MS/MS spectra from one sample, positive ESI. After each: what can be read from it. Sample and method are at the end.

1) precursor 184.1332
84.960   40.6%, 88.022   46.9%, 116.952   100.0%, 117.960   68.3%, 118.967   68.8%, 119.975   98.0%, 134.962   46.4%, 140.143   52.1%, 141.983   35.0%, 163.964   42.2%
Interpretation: Tentative composition C10H18NO2+. This ion alone may not settle the call. Much of the strong signal is not assigned to this ion. RT 7.4 min.

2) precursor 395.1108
57.070   5.1% <C4H9+>, 69.906   24.6%, 298.935   6.6%, 302.245   5.3%, 304.261   35.5%, 305.265   7.0%, 365.063   80.9% <C18H14NaO7+ (C2H6 lost)>, 366.066   5.0%, 380.087   28.0% <C19H17NaO7+•>, 395.111   100.0% <precursor>
Interpretation: Tentatively Tangeritin, COc1ccc(-c2cc(=O)c3c(OC)c(OC)c(OC)c(OC)c3o2)cc1 (C20H20O7, [M+Na]+). A better scan would help confirm this. Estimated probability 0.62. RT 6.7 min.
Structure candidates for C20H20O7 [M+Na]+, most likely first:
  Tangeritin, COc1ccc(-c2cc(=O)c3c(OC)c(OC)c(OC)c(OC)c3o2)cc1: 62%
  5,6,7,8-tetramethoxy-2-(2-methoxyphenyl)chromen-4-one, COc1ccccc1-c1cc(=O)c2c(OC)c(OC)c(OC)c(OC)c2o1: 5%
  Sinensetin, COc1ccc(-c2cc(=O)c3c(OC)c(OC)c(OC)cc3o2)cc1OC: 3%
  something else: 30%

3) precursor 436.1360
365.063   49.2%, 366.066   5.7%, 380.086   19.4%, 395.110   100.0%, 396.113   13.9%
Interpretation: Tentative composition C22H23NNaO7+. This ion alone may not settle the call. RT 5.5 min.

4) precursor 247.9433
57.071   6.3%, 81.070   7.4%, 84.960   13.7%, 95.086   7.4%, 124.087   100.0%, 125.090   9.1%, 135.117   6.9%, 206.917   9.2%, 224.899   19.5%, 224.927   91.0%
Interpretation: Likely inorganic or metal-containing ion. Estimated probability 0.80. RT 2.4 min.

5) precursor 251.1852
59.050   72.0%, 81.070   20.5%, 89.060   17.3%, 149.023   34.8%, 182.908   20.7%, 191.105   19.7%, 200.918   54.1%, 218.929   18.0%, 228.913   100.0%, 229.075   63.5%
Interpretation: Likely formula C12H26O5 ([M+H]+, ion C12H27O5+). RT 3.8 min.

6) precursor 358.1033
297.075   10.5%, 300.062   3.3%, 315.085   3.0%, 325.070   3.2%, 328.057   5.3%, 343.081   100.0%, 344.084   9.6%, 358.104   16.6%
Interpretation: Candidate ion formulas, none certain: C17H16N3O6+ (score 0.88, explains 90%). Top candidate: [M+H]+ of C17H15N3O6. RT 5.5 min.

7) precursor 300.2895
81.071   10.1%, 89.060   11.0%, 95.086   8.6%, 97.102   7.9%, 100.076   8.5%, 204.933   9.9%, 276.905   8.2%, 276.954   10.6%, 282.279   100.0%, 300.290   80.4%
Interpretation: Ion formula C18H38NO2+; adduct and structure open. RT 6.0 min.

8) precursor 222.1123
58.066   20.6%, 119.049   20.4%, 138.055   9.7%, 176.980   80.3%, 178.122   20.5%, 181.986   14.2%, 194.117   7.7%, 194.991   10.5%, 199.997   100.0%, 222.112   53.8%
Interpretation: Tentative composition C12H16NO3+. The call may need more than this one scan. Much of the strong signal is not assigned to this ion. RT 2.4 min.

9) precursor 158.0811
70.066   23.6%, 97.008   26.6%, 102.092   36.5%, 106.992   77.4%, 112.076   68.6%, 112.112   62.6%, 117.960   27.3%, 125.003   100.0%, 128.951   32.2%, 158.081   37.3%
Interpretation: Ion formula C7H12NO3+; adduct and structure open. RT 5.7 min.

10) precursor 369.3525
81.070   31.1% <C6H9+>, 83.086   23.7% <C6H11+>, 95.086   42.8% <C7H11+>, 109.101   38.7% <C8H13+>, 121.102   23.8% <C9H13+>, 124.087   46.2%, 135.117   37.0% <C10H15+>, 147.117   38.9% <C11H15+>, 161.133   32.0% <C12H17+>, 369.351   100.0% <precursor>
Interpretation: Ion formula C27H45+; adduct and structure open. Estimated probability 1.00. RT 6.0 min.
Structure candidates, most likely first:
  Cholestan-3-One, CC(C)CCCC(C)C1CCC2C3CCC4CC(=O)CCC4(C)C3CCC12C as [M+H-H2O]+: 18%
  5-beta-cholestan-3-beta,6-beta-diol, CC(C)CCCC(C)C1CCC2C3CC(O)C4CC(O)CCC4(C)C3CCC12C as [M+H-2H2O]+: 7%
  5beta-cholestane-3alpha,7alpha-diol, CC(C)CCCC(C)C1CCC2C3C(O)CC4CC(O)CCC4(C)C3CCC12C as [M+H-2H2O]+: 6%
  5alpha-Hydroxycholesterol, CC(C)CCCC(C)C1CCC2C3CCC4(O)CC(O)CCC4(C)C3CCC12C as [M+H-2H2O]+: 6%
  CC(C)CCCC(C)C1CCC2C3CCC4CC(O)CC(O)C4(C)C3CCC12C as [M+H-2H2O]+: 5%
  something else: 58%

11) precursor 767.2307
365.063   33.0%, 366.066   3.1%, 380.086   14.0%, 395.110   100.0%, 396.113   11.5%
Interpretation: Ion formula C40H40NaO14+; adduct and structure open. RT 5.7 min.

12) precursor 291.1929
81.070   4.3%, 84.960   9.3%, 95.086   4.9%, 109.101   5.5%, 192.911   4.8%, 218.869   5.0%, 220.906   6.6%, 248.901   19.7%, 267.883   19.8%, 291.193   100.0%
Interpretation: Ion formula C16H28NaO3+; adduct and structure open. This ion alone may not settle the call. RT 1.4 min.

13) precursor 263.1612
57.070   3.5% <C4H9+>, 81.070   6.3% <C6H9+ (C8H15NaO3 lost)>, 95.086   3.3% <C7H11+ (C7H13NaO3 lost)>, 107.086   3.2% <C8H11+ (C6H13NaO3 lost)>, 121.101   2.9% <C9H13+ (C5H11NaO3 lost)>, 132.987   4.0%, 133.101   6.1% <C10H13+ (C4H11NaO3 lost)>, 245.152   3.3% <C14H22NaO2+ (H2O lost)>, 245.227   3.5%, 263.163   100.0% <precursor>
Interpretation: Tentative composition C14H24NaO3+. This ion alone may not settle the call. Estimated probability 0.67. RT 5.3 min.

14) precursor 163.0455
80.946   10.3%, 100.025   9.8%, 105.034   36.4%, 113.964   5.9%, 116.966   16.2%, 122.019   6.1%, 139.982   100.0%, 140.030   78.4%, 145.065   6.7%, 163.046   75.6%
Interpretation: No confident match or formula. RT 6.6 min.

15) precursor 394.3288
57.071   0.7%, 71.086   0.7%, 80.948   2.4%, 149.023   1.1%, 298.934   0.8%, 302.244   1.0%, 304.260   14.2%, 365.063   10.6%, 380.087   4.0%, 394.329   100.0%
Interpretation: Tentative composition C22H45NNaO3+. This ion alone may not settle the call. RT 6.6 min.

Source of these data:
Mass spectrometer: Q Exactive
Run type: standard
Method: C18 positive ESI Q Exactive Plus
Data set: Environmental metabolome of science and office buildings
